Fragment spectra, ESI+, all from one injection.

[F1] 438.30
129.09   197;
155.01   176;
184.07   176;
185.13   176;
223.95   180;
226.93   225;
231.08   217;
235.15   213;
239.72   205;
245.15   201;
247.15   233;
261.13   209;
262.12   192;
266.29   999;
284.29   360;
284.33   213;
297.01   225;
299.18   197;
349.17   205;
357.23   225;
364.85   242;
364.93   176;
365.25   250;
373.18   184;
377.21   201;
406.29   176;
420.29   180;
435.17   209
Tentative composition C21H45NO6P+. Observed at 381 s.

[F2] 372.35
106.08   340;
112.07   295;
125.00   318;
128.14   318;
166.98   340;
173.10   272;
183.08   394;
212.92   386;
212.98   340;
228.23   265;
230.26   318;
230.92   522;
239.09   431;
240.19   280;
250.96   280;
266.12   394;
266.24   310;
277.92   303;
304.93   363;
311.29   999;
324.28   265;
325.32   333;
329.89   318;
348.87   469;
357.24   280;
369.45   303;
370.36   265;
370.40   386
Tentative composition C22H46NO3+. A better scan would help confirm this. Observed at 414 s.

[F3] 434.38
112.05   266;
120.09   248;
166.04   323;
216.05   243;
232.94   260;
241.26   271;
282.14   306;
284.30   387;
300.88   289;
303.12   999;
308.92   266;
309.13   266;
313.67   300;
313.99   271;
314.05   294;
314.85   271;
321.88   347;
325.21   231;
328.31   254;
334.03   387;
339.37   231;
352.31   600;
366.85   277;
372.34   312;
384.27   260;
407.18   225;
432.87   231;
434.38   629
Tentative composition C24H52NO5+. A better scan would help confirm this. Observed at 347 s.

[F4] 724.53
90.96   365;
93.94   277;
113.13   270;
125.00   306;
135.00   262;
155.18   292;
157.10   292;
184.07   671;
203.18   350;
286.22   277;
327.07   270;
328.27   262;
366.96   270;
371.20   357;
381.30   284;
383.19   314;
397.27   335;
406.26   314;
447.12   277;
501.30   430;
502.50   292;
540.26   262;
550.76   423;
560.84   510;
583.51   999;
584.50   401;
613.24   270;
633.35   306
Tentative composition C41H75NO7P+. A better scan would help confirm this. Observed at 426 s.

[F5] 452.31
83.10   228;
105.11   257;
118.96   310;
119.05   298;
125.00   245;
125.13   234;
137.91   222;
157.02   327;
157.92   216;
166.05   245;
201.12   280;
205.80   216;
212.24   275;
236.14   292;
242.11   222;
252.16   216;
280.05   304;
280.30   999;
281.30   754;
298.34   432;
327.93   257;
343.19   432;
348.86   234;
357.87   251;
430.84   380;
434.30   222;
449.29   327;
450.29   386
Tentative composition C22H47NO6P+. A better scan would help confirm this. Observed at 386 s.

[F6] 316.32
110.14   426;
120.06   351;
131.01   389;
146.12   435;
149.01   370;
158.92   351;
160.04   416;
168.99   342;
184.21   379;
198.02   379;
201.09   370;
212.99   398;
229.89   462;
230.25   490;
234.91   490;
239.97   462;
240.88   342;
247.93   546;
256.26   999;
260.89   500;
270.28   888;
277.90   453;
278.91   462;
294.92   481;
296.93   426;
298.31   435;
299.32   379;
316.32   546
Tentative composition C19H42NO2+. Observed at 318 s.

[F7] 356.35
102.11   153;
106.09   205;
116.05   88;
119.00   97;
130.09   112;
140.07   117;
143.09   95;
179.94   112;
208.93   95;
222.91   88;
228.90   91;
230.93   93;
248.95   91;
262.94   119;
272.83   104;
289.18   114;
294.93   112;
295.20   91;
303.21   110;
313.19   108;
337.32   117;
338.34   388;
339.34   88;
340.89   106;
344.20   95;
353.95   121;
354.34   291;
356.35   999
Tentative composition C22H46NO2+. Observed at 344 s.

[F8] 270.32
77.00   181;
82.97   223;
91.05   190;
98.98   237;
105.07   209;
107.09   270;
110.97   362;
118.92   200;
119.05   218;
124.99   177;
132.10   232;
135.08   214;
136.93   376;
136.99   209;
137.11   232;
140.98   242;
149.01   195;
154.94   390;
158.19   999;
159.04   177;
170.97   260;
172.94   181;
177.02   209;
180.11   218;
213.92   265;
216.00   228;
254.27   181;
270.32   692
Tentative composition C18H40N+. Observed at 354 s.

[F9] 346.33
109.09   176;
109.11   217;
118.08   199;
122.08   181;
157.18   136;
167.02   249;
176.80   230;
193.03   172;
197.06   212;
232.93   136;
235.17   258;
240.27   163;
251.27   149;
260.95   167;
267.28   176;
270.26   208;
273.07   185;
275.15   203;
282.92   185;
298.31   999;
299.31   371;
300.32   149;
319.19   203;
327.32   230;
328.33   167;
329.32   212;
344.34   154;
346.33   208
Tentative composition C20H44NO3+. Observed at 374 s.

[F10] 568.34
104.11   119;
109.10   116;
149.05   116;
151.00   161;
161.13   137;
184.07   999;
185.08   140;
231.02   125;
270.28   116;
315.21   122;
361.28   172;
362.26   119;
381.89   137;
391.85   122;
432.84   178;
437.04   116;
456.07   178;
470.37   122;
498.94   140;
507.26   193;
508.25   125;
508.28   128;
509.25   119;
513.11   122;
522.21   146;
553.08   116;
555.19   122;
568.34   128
Tentative composition C30H51NO7P+. A better scan would help confirm this. Observed at 361 s.

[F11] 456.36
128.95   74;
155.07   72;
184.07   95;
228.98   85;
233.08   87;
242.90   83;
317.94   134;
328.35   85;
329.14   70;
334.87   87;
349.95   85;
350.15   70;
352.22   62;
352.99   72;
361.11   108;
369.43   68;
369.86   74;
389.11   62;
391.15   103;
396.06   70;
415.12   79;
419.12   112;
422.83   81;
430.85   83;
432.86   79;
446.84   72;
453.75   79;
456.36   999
Composition C24H51NNaO5+; not identified further. Another ion of the same compound would help confirm this. Observed at 345 s.

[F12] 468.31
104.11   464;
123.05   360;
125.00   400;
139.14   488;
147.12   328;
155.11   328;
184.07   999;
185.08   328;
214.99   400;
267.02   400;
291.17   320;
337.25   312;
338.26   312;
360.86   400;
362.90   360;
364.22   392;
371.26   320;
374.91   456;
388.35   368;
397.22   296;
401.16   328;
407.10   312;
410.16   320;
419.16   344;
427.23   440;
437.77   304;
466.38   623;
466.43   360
Tentative composition C22H47NO7P+. Observed at 343 s.

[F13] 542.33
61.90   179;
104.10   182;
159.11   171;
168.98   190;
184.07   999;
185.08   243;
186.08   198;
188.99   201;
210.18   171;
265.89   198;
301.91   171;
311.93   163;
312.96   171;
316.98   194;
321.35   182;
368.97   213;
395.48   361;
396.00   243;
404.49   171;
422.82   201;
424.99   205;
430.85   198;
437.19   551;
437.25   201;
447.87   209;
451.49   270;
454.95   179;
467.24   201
Tentatively the lipid LPC 20:5 (C28H48NO7P, [M+H]+). Observed at 330 s.

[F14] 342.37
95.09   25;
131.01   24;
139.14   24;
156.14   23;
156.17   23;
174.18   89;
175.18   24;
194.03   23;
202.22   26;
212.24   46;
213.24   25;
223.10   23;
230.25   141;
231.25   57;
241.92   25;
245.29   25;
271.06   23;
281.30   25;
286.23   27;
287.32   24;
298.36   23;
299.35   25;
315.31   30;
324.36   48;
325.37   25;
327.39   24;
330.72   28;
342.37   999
Tentative composition C22H48NO+. Observed at 403 s.

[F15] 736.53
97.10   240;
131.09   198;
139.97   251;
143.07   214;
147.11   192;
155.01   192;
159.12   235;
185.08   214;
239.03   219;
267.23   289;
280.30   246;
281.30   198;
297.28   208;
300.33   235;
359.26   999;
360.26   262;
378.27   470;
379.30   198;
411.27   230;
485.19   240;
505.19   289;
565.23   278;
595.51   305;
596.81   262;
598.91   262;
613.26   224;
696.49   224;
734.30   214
Tentative composition C42H75NO7P+. Observed at 377 s.

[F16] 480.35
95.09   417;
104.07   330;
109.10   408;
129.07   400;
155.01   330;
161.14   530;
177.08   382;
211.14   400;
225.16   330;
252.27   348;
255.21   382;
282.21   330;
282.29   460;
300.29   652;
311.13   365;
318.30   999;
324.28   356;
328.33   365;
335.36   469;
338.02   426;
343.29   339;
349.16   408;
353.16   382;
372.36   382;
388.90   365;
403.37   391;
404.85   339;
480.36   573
Tentative composition C24H50NO8+. A better scan would help confirm this. Observed at 324 s.

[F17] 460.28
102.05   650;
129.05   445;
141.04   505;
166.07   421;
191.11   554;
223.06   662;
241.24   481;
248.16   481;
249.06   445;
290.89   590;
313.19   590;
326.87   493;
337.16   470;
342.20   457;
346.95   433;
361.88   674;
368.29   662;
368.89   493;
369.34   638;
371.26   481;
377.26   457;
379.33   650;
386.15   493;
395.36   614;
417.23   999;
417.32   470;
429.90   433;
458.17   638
Tentative composition C21H44NNaO6P+. A better scan would help confirm this. Observed at 386 s.

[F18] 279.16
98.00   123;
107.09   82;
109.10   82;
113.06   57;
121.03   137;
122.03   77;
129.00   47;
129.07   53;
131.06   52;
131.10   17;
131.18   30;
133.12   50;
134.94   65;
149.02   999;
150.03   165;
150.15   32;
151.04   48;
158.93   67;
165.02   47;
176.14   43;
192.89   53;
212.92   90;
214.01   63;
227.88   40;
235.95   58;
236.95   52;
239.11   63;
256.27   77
Ion C16H23O4+, likely [M+H]+ of C16H22O4; structure open. Class: Benzene and substituted derivatives. (p = 0.90). Observed at 401 s.
Possible structures for C16H22O4 [M+H]+ (probability): Dibutyl phthalate, CCCCOC(=O)c1ccccc1C(=O)OCCCC, p=32% | Diisobutyl phthalate, CC(C)COC(=O)c1ccccc1C(=O)OCC(C)C, p=5% | none of these, p=63%

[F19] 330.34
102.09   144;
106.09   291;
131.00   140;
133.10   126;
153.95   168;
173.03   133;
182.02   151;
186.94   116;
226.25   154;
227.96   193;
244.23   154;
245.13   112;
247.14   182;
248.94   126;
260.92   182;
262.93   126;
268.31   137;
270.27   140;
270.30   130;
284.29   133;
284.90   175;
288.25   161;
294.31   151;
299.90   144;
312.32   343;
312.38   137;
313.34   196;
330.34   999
Tentative composition C20H44NO2+. A better scan would help confirm this. Observed at 317 s.

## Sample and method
Study organism: Bryozoan and Tunicates
Instrument: maXis
Preparation in this study: Invertebrate extracts analysed by UPLC-MS/MS on a maXis instrument.
Study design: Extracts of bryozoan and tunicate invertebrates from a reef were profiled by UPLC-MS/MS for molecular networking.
This injection: material: invertebrate extract (bryozoan or tunicate); method: UPLC-MS/MS, maXis
Data set: Moorea Reef Invertebrate Interactions UPLC MS/MS
